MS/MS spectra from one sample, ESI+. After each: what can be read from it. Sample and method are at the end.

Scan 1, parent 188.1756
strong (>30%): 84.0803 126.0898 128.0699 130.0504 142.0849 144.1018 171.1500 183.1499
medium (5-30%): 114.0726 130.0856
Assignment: Likely formula C9H21N3O ([M+H]+, ion C9H22N3O+). It comes off at 17 s.

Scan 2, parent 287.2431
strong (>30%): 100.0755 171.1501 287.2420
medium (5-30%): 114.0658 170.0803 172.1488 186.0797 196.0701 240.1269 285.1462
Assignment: Small ions: 114.0658 C4H8N3O+, 100.0755 C5H10NO+. It comes off at 17 s.

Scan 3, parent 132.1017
strong (>30%): 86.0965 [C5H12N+ (CH2O2 lost)] 132.1020 [C6H14NO2+ precursor]
weak (<5%): 90.0558 115.0886
Assignment: Tentatively Isoleucine, CCC(C)C(N)C(=O)O or a related isomer (C6H13NO2, [M+H]+). Likely class: Carboxylic acids and derivatives. It comes off at 19 s.
Structure candidates for C6H13NO2 [M+H]+, most likely first: Isoleucine, CCC(C)C(N)C(=O)O (53%) | Leucine, CC(C)CC(N)C(=O)O (9%) | Norleucine, CCCCC(N)C(=O)O (3%) | not listed (35%)

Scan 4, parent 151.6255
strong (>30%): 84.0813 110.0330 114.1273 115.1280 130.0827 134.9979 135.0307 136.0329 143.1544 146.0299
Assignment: No annotation. It comes off at 20 s.

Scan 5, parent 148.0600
strong (>30%): 84.0442 [C4H6NO+ (CH2O2 + H2O lost)] 130.0491 [C5H8NO3+ (H2O lost)] 148.0595 [C5H10NO4+ precursor]
medium (5-30%): 102.0565
weak (<5%): 86.0588 [C4H8NO+ (CH2O3 lost)] 86.1008 104.0532 111.0435 130.0833 133.0309
Assignment: Likely glutamic acid, NC(CCC(=O)O)C(=O)O (C5H9NO4, [M+H]+). Likely class: Carboxylic acids and derivatives. A better scan would help confirm this. It comes off at 20 s.
Structure candidates for C5H9NO4 [M+H]+, most likely first: glutamic acid, NC(CCC(=O)O)C(=O)O (88%) | not listed (12%)

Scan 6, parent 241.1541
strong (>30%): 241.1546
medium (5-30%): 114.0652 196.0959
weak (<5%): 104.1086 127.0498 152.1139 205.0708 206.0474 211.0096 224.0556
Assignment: Ion formula probably C12H21N2O3+. The call may need more than this one scan. It comes off at 20 s.

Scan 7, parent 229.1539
strong (>30%): 229.1540 [C11H21N2O3+ precursor]
medium (5-30%): 142.0866 [C7H12NO2+ (C4H9NO lost)]
weak (<5%): 100.0769 112.0475 113.8627 114.0643 143.0885 159.9708 168.0615 187.0702
Assignment: Ion formula probably C11H21N2O3+. It comes off at 21 s.

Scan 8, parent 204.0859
strong (>30%): 186.0764 [C8H12NO4+ (H2O lost)] 204.0881 [C8H14NO5+ precursor]
medium (5-30%): 130.0483 130.1254 133.0488 [C5H9O4+ (C3H5NO lost)] 142.0512 158.1167 159.0279 [C6H7O5+ (C2H7N lost)] 168.0271 183.0410
Assignment: Ion formula probably C8H14NO5+. It comes off at 22 s.

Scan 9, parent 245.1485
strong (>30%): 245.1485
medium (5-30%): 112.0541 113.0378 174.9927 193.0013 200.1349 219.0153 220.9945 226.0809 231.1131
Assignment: Not annotated. It comes off at 23 s.

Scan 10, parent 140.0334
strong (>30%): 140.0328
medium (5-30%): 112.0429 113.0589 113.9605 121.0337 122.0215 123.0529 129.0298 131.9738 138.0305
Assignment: Ion formula probably C6H6NO3+. A better scan would help confirm this. It comes off at 24 s.

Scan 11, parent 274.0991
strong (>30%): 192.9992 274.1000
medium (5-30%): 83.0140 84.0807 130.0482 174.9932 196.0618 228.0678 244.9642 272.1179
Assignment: Small ions: 84.0807 C5H10N+. It comes off at 25 s.

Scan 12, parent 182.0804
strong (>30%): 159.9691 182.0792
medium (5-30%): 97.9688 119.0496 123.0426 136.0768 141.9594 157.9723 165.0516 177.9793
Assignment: Ion formula probably C9H12NO3+. A better scan would help confirm this. Much of the strong signal is not assigned to this ion. It comes off at 25 s.

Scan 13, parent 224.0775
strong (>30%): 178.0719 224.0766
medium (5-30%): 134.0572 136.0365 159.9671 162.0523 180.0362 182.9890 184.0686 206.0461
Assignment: Ion formula probably C8H10N5O3+. It comes off at 35 s.

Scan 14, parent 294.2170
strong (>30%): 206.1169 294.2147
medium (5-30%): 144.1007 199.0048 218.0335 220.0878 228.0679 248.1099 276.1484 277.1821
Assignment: Unknown. It comes off at 43 s.

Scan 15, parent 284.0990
strong (>30%): 152.0567 [C5H6N5O+]
medium (5-30%): 107.0640 153.0574 171.1226 190.0747 214.0427 218.0196 249.1104 252.0484 282.1590
Assignment: Likely formula C10H13N5O5 ([M+H]+, ion C10H14N5O5+). It comes off at 47 s.

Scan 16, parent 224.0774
strong (>30%): 178.0722 [C7H8N5O+ (CH2O2 lost)] 224.0768 [C8H10N5O3+ precursor]
medium (5-30%): 120.0805 135.0285 153.0425 179.0718
weak (<5%): 122.0591 178.0405 204.7742 207.1174
Assignment: Likely formula C8H9N5O3 ([M+H]+, ion C8H10N5O3+). It comes off at 80 s.
Structure candidates for C8H9N5O3 [M+H]+, most likely first: N2-Carboxyethyl-guanine, O=C(O)CCNc1nc2nc[nH]c2c(=O)[nH]1 (43%) | 2-[(6-oxo-1,7-dihydropurin-2-yl)amino]propanoic acid, CC(Nc1nc2nc[nH]c2c(=O)[nH]1)C(=O)O (11%) | not listed (46%)

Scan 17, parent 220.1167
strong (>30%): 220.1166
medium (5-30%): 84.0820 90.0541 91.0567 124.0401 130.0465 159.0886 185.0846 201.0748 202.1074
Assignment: Ion formula C9H18NO5+; adduct and structure open. A better scan would help confirm this. It comes off at 82 s.

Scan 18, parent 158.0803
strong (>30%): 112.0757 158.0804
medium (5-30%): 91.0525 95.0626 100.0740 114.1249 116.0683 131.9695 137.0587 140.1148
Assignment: Ion formula probably C7H12NO3+. A better scan would help confirm this. It comes off at 82 s.

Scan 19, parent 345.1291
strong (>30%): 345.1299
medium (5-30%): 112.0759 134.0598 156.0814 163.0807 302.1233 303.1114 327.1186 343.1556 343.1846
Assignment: Precursor loses H2O to 327.1186, HNCO to 302.1233. Small ions: 112.0759 C6H10NO+. It comes off at 83 s.

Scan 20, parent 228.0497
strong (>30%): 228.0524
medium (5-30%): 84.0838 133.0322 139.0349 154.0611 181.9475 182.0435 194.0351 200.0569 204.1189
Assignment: Precursor loses CH2O2 to 182.0435. It comes off at 83 s.

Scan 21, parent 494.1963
strong (>30%): 126.0554 [C6H8NO2+] 138.0549 [C7H8NO2+] 148.0594 [C5H10NO4+] 291.1142 329.1335 [C14H21N2O7+] 476.1877 [C19H30N3O11+ (H2O lost)]
medium (5-30%): 144.0634 168.0638 491.2114 492.2025
Assignment: Likely formula C19H31N3O12 ([M+H]+, ion C19H32N3O12+). It comes off at 84 s.
Structure candidates for C19H31N3O12 [M+H]+, most likely first: CC(=O)NC1C(O)OC(CO)C(O)C1OC(C)C(=O)NC(C)C(=O)NC(CCC(=O)O)C(=O)O (39%) | CC(=O)NC1C(O)OC(CO)C(O)C1OCCC(=O)NC(C)C(=O)NC(CCC(=O)O)C(=O)O (in silico) (3%) | not listed (58%)

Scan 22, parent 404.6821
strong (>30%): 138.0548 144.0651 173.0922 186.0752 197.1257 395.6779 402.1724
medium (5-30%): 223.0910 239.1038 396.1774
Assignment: Small ions: 144.0651 C6H10NO3+, 138.0548 C7H8NO2+. It comes off at 85 s.

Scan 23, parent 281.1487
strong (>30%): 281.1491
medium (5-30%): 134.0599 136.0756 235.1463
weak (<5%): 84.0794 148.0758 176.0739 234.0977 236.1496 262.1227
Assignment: Ion formula probably C14H21N2O4+. A better scan would help confirm this. It comes off at 86 s.

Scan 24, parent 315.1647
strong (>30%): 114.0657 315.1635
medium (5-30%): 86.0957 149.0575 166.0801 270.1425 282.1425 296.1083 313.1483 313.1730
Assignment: Precursor loses CH3NO to 270.1425. Small ions: 114.0657 C4H8N3O+, 86.0957 C5H12N+. It comes off at 86 s.

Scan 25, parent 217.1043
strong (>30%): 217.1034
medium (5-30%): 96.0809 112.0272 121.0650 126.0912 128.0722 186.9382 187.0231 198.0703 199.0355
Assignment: Small ions: 126.0912 C7H12NO+, 96.0809 C6H10N+. It comes off at 87 s.

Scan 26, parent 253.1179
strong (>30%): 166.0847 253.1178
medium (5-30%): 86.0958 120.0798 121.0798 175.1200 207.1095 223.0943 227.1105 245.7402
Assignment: Ion formula probably C12H17N2O4+. It comes off at 89 s.

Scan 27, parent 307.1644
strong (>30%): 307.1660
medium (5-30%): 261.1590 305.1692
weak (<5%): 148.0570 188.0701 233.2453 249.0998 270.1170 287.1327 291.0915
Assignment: Ion formula probably C16H23N2O4+. It comes off at 89 s.

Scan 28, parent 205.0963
strong (>30%): 188.0704 [C11H10NO2+ (NH3 lost)]
medium (5-30%): 118.0674 144.0776 146.0590 [C9H8NO+ (C2H5NO lost)] 158.0807 159.0933 189.0749 205.0948 [C11H13N2O2+ precursor]
weak (<5%): 132.0804 147.0627
Assignment: Likely formula C11H12N2O2 ([M+H]+, ion C11H13N2O2+). A better scan would help confirm this. It comes off at 89 s.
Structure candidates for C11H12N2O2 [M+H]+, most likely first: Tryptophan, NC(Cc1c[nH]c2ccccc12)C(=O)O (23%) | not listed (77%)

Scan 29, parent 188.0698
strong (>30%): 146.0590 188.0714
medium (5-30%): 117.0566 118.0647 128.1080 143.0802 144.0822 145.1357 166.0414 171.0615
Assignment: Ion formula probably C11H10NO2+. It comes off at 90 s.

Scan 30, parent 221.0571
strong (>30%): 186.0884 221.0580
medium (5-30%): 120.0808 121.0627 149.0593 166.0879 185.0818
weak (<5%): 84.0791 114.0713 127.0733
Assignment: No annotation. It comes off at 91 s.

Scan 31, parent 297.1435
strong (>30%): 136.0603 [C4H10NO4+] 297.1436 [C14H21N2O5+ precursor]
medium (5-30%): 86.0949 114.0642 163.0408 166.0831 192.0295 264.0868 278.1092 295.1636
Assignment: Ion formula probably C14H21N2O5+. The call may need more than this one scan. It comes off at 91 s.

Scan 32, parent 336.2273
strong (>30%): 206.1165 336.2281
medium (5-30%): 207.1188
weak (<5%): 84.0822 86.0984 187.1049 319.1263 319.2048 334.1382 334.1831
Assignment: Ranked ion formulas (unconfirmed): C18H30N3O3+ (score 0.20, explains 36%). It comes off at 93 s.

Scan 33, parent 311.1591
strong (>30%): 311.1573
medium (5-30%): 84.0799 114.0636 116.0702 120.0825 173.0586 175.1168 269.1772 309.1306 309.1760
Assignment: Small ions: 116.0702 C5H10NO2+, 84.0799 C5H10N+. It comes off at 93 s.

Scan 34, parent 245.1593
strong (>30%): 114.0657 [C4H8N3O+] 245.1602 [C10H21N4O3+ precursor]
medium (5-30%): 84.0815 [C5H10N+] 115.0753 [C6H11O2+] 132.0982 133.0292 155.1188 170.0607 175.1199 203.1355
Assignment: Ion formula probably C10H21N4O3+. A better scan would help confirm this. It comes off at 94 s.

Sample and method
Organism or sample type: Mus musculus
Acquired on: Bruker impact HD (Q-TOF)
Material: feces
Time: embryonic day 17.5
Dataset: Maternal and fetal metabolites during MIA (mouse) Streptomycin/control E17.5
